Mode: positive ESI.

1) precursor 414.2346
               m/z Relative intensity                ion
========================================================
          414.2286                 18
          408.1908                 11
          393.1544                  9
          391.0702                  9
          387.1729                 13
          312.1447                 13
          246.1453                 10 C10H20N3O4+ loss of C8H12N2O2
          245.1114                  9 C10H17N2O5+ loss of C8H15N3O
          244.8406                  4
          244.1309                100
          242.1158                 10
          218.2397                  8
          212.1511                 14        C9H18N5O+
          205.0950                 15
          171.1120                 13       C8H15N2O2+
          147.0811                 17         C10H11O+
          120.9682                 12
           97.0295                 13          C5H5O2+
Which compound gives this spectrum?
Likely formula C18H31N5O6 ([M+H]+, ion C18H32N5O6+). Likely class: Polypeptides. A better scan would help confirm this. Retention 1.6 min.
Possible structures for C18H31N5O6 [M+H]+ (probability): 0.14 CCC(C)C(NC(=O)CN)C(=O)N1CCCC1C(=O)NC(CCC(N)=O)C(=O)O (in silico); 0.05 CC(C)CC(NC(=O)CN)C(=O)N1CCCC1C(=O)NC(CCC(N)=O)C(=O)O (in silico); 0.81 something else

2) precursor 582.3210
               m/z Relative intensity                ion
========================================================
          582.3281                100 C26H44N7O8+ precursor
          563.2253                  5
          486.2440                 10 C23H32N7O5+ loss of C3H12O3
          484.2472                 14 C20H34N7O7+ loss of C6H10O
          449.1885                  5 C22H29N2O8+ loss of C4H15N5
          436.1774                  7 C19H26N5O7+ loss of C7H18N2O
          408.1215                 10
          395.0276                  9
          392.1878                  8
          351.1606                  9      C11H23N6O7+
          344.1716                  7
          343.2337                 12
          334.1378                  6
          333.1592                 10
          319.0997                 11
          296.0700                  5
          244.1251                  7       C5H18N5O6+
          240.1376                 17        C16H18NO+
          238.1089                  5
          229.0946                  7
          223.0740                  7
          215.1330                 25
          211.0892                  7
          199.1051                  7
          167.0853                  9          C13H11+
          167.0513                 14
          129.1042                 10
          129.0903                  9         C7H13O2+
Identity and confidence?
Likely formula C26H43N7O8 ([M+H]+, ion C26H44N7O8+). A better scan would help confirm this. Retention 1.6 min.
Possible structures for C26H43N7O8 [M+H]+ (probability): 0.14 CC(C)C(NC(=O)C1CCCN1C(=O)C(CCCCN)NC(=O)C(CCC(N)=O)NC(=O)C1CCC(=O)N1)C(=O)O (in silico); 0.86 something else

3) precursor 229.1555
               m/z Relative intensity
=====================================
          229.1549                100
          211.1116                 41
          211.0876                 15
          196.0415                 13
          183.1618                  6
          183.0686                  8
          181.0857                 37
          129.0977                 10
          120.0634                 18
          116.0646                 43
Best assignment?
The ion is C11H21N2O3+. A better scan would help confirm this. Much of the strong signal is not assigned to this ion. Retention 1.7 min.

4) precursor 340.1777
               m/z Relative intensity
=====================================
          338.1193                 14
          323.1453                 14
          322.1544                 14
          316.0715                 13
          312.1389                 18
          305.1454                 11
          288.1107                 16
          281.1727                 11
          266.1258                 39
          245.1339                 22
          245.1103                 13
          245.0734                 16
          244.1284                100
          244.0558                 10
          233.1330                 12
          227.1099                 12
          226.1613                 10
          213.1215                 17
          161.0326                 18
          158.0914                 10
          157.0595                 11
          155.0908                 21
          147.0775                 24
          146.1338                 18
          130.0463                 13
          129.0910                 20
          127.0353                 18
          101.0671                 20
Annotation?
Best ion formula, uncertain: C18H22N5O2+. Much of the strong signal is not assigned to this ion. Retention 1.7 min.

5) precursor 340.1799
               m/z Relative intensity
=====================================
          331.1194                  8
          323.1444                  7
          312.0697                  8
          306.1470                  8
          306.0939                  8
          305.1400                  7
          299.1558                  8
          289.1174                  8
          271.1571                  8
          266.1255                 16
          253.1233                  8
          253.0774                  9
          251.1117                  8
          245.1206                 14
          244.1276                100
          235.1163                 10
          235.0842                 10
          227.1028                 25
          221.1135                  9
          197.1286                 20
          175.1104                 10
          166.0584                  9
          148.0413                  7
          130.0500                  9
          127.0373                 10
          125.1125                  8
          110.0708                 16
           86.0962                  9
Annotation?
Best ion formula, uncertain: C18H22N5O2+. A better scan would help confirm this. Much of the strong signal is not assigned to this ion. Retention 1.8 min.

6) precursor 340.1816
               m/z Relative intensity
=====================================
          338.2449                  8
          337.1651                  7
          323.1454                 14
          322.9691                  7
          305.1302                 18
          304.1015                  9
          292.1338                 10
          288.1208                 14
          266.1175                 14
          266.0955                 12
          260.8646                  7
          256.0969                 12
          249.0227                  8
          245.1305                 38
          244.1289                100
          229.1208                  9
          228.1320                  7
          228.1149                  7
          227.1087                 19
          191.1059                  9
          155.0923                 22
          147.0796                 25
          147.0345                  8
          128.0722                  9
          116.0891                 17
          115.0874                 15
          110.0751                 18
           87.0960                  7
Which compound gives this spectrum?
By mass alone: 128.0722 C6H10NO2+, 115.0874 C5H11N2O+. Retention 1.8 min.

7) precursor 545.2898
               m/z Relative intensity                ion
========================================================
          545.2912                 78 C23H41N6O9+ precursor
          528.2762                 12
          527.2984                 44
          440.2480                 15 C20H34N5O6+ loss of C3H7NO3
          369.1353                 14 C10H21N6O9+ loss of C13H20
          344.9758                 11
          344.1903                 20
          327.1410                 10
          316.1862                 55      C14H26N3O5+
          316.1535                 11      C13H22N3O6+
          314.1307                 10
          302.1654                 12       C8H24N5O7+
          270.1410                 16       C7H20N5O6+
          256.1449                 31       C15H18N3O+
          247.0993                 12
          240.0886                 12
          231.1042                 11
          230.1139                 65       C9H16N3O4+
          230.0755                 17
          216.1072                 10       C7H14N5O3+
          215.1365                100
          213.0813                 14       C4H13N4O6+
          199.1685                 16
          199.1149                 11
          195.0413                 14
          185.0952                 10         C13H13O+
          172.1089                 14       C7H14N3O2+
          125.0604                 10          C7H9O2+
Best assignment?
Likely formula C23H40N6O9 ([M+H]+, ion C23H41N6O9+). A better scan would help confirm this. Retention 1.8 min.
Possible structures for C23H40N6O9 [M+H]+ (probability): 0.18 CC(C)C(NC(=O)C1CCCN1C(=O)C(NC(=O)C(CCC(N)=O)NC(=O)C(N)C(C)O)C(C)O)C(=O)O (in silico); 0.82 something else

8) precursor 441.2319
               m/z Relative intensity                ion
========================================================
          441.2377                 42 C20H33N4O7+ precursor
          407.1691                 11
          326.1645                 38
          315.9905                 11
          290.1456                 11
          268.1310                 13
          258.9935                 10
          257.1202                 10
          245.1136                 13 C10H17N2O5+ loss of C10H16N2O2
          244.1320                 67 C15H18NO2+ loss of C5H15N3O5
          244.0972                 12
          242.1600                 15
          231.1124                 11
          230.1112                100       C9H16N3O4+
          227.1004                 16
          215.1396                 12      C10H19N2O3+
          212.0874                 17       C5H14N3O6+
          211.1305                 18
          201.1237                 15       C9H17N2O3+
          197.1287                 12      C10H17N2O2+
          186.0108                 14
          185.1503                 13
          183.1522                 13
          181.0952                 12       C9H13N2O2+
          169.1376                 44
          159.0926                 10        C10H11N2+
          133.0418                 11
          116.0721                 12        C5H10NO2+
Best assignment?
Likely formula C20H32N4O7 ([M+H]+, ion C20H33N4O7+). A better scan would help confirm this. Retention 1.8 min.

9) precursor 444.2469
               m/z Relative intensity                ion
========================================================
          442.2726                  9
          442.2343                  9
          442.2185                  6
          426.2408                  4
          415.1148                  6
          368.1854                  4 C17H26N3O6+ loss of C2H8N2O
          367.2027                  5
          365.0310                  5
          329.1815                  6 C14H25N4O5+ loss of C5H9NO2
          327.1845                  7
          326.1403                  5
          325.0862                  5
          323.1399                  4
          310.1335                  6 C9H20N5O7+ loss of C10H14
          271.0632                  5
          245.1194                  8
          244.1293                100      C10H18N3O4+
          243.0372                  7
          230.1147                 57
          229.1537                  6      C11H21N2O3+
          227.0999                  7
          219.1333                  5       C9H19N2O4+
          213.0907                  5        C14H13O2+
          201.1302                  7
          183.1110                  5
          169.1378                 14
          148.0740                  5
          142.0827                  6
What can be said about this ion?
Likely formula C19H33N5O7 ([M+H]+, ion C19H34N5O7+). A better scan would help confirm this. Retention 1.8 min.
Possible structures for C19H33N5O7 [M+H]+ (probability): 0.07 CCC(C)C(NC(=O)C(N)CO)C(=O)N1CCCC1C(=O)NC(CCC(N)=O)C(=O)O (in silico); 0.05 CC(C)CC(NC(=O)C(N)CO)C(=O)N1CCCC1C(=O)NC(CCC(N)=O)C(=O)O (in silico); 0.88 something else

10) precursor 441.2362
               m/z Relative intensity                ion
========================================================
          441.2322                100 C20H33N4O7+ precursor
          401.0680                  8
          328.1713                 11 C16H26NO6+ loss of C4H7N3O
          327.1739                 11
          326.1725                 34 C15H24N3O5+ loss of C5H9NO2
          285.1054                 10 C12H17N2O6+ loss of C8H16N2O
          245.1162                 17 C15H17O3+ loss of C5H16N4O4
          244.1326                 34 C15H18NO2+ loss of C5H15N3O5
          244.0894                 12
          238.0606                 10       C13H8N3O2+
          231.1106                 19
          231.0871                  8
          230.1127                 57       C9H16N3O4+
          228.1062                 23        C7H18NO7+
          227.1060                 37        C15H15O2+
          217.0750                  8
          209.0718                 10        C13H9N2O+
          203.1011                  9       C8H15N2O4+
          198.1269                 10         C14H16N+
          197.1272                 36      C10H17N2O2+
          182.0937                 10
          181.1258                  9
          181.0983                  7       C9H13N2O2+
          173.1296                 18       C8H17N2O2+
          169.1318                 27        C9H17N2O+
          169.0558                  9
          147.0723                 12
          116.0746                 11
Identity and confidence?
Likely formula C20H32N4O7 ([M+H]+, ion C20H33N4O7+). A better scan would help confirm this. Retention 1.8 min.

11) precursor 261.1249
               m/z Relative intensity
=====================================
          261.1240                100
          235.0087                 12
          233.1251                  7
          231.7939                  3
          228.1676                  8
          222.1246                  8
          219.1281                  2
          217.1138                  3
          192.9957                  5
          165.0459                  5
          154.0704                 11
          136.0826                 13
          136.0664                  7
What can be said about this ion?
The ion is C14H17N2O3+. A better scan would help confirm this. Retention 1.9 min.

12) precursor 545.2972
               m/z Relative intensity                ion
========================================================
          545.2900                100 C23H41N6O9+ precursor
          543.2993                  9
          528.2935                  8
          527.2873                 24 C23H39N6O8+ loss of H2O
          408.2350                  9
          332.1683                  9
          332.1505                  9
          331.1580                 66
          331.1238                 10
          317.1895                  9
          316.1908                 50       C19H26NO3+
          316.1413                 11       C14H22NO7+
          298.1729                  8
          296.0943                  7
          256.1499                 12       C8H22N3O6+
          255.1488                  8       C16H19N2O+
          230.1124                 44       C9H16N3O4+
          230.0687                  8
          216.1216                  7
          215.1406                 75
          215.1093                 18
          199.1788                  7
          199.1083                  7       C9H15N2O3+
          186.0882                  7       C7H12N3O3+
          184.1084                 12       C8H14N3O2+
          174.0843                  7
          125.0561                  8
          119.0817                 10       C4H11N2O2+
What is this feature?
Likely formula C23H40N6O9 ([M+H]+, ion C23H41N6O9+). A better scan would help confirm this. Retention 1.9 min.
Possible structures for C23H40N6O9 [M+H]+ (probability): 0.16 CC(C)C(NC(=O)C1CCCN1C(=O)C(NC(=O)C(CCC(N)=O)NC(=O)C(N)C(C)O)C(C)O)C(=O)O (in silico); 0.84 something else

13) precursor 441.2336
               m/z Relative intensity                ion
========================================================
          425.2024                 12 C19H29N4O7+ loss of CH4
          422.1452                 24
          378.1412                 21
          335.0994                 17
          330.1788                 17 C18H24N3O3+ loss of C2H9NO4
          326.1888                 26
          326.1446                 12
          296.2113                 17 C19H26N3+ loss of CH7NO7
          292.1228                 13
          288.1658                 15
          274.9901                 11
          261.0041                 20
          245.1173                 28 C15H17O3+ loss of C5H16N4O4
          244.1310                 55
          244.0641                 17
          233.1242                 12       C8H17N4O4+
          231.1003                 27        C14H15O3+
          231.0068                 12
          230.1163                 89       C14H16NO2+
          230.0940                 21
          229.1218                 18        C15H17O2+
          227.1030                100      C10H15N2O4+
          209.0864                 24       C5H13N4O5+
          197.1256                 76       C5H17N4O4+
          184.1113                 21         C13H14N+
          169.1413                 50
          155.1151                 18
          102.0513                 19
What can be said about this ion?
Likely formula C20H32N4O7 ([M+H]+, ion C20H33N4O7+). A better scan would help confirm this. Retention 1.9 min.

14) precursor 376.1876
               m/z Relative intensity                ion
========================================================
          376.1843                 95 C19H26N3O5+ precursor
          374.2222                  6
          357.1994                  6
          336.1031                  9
          332.1474                  6 C18H22NO5+ loss of CH4N2
          295.1653                  5 C15H23N2O4+ loss of C4H3NO
          279.1332                 14 C14H19N2O4+ loss of C5H7NO
          264.1529                  6
          262.1338                 16 C17H16N3+ loss of C2H10O5
          262.0965                  5 C16H12N3O+ loss of C3H14O4
          261.1234                100 C14H17N2O3+ loss of C5H9NO2
          258.0440                  6
          244.0957                  6 C14H14NO3+ loss of C5H12N2O2
          239.0706                  7
          234.1416                  8
          233.1290                 92 C13H17N2O2+ loss of C6H9NO3
          229.1596                  6 C16H21O+ loss of C3H5N3O4
          228.1662                  7
          205.1106                  5
          199.1826                  5
          188.0986                  6
          181.0520                  5
          174.0960                  7
          171.1003                  8         C9H15O3+
          169.1078                  5
          167.0865                  5          C13H11+
          136.0795                 12
          116.0703                 28        C5H10NO2+
What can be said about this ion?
Likely formula C19H25N3O5 ([M+H]+, ion C19H26N3O5+). A better scan would help confirm this. Retention 1.9 min.
Possible structures for C19H25N3O5 [M+H]+ (probability): 0.14 Pro-Tyr-Pro, O=C(NC(Cc1ccc(O)cc1)C(=O)N1CCCC1C(=O)O)C1CCCN1; 0.86 something else

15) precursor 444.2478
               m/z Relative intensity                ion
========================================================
          444.2442                 25 C19H34N5O7+ precursor
          442.2561                 19
          416.0677                  8
          372.2246                  8 C16H30N5O5+ loss of C3H4O2
          347.1929                  7 C14H27N4O6+ loss of C5H7NO
          313.1110                  8 C12H17N4O6+ loss of C7H17NO
          312.1826                  7
          298.1519                  8
          263.1081                  7
          247.1319                  7 C15H19O3+ loss of C4H15N5O4
          246.1190                 12 C8H16N5O4+ loss of C11H18O3
          245.1310                 30
          244.1279                100      C10H18N3O4+
          231.1000                 11        C14H15O3+
          230.1163                 36       C14H16NO2+
          230.0828                  7       C13H12NO3+
          229.1134                 11       C5H17N4O6+
          227.1722                  7
          227.0654                 11       C9H11N2O5+
          219.0063                  7
          215.2032                  7
          215.1349                  8
          211.1483                  9          C16H19+
          197.1305                 26
          185.1756                  6         C9H21N4+
          183.1555                  7
          174.1379                  7
          147.0794                 14         C10H11O+
Annotation?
Likely formula C19H33N5O7 ([M+H]+, ion C19H34N5O7+). A better scan would help confirm this. Retention 1.9 min.

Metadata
MS platform: maXis
Run type: blank
Study: Staphylococcus healthy skin isolates
Repository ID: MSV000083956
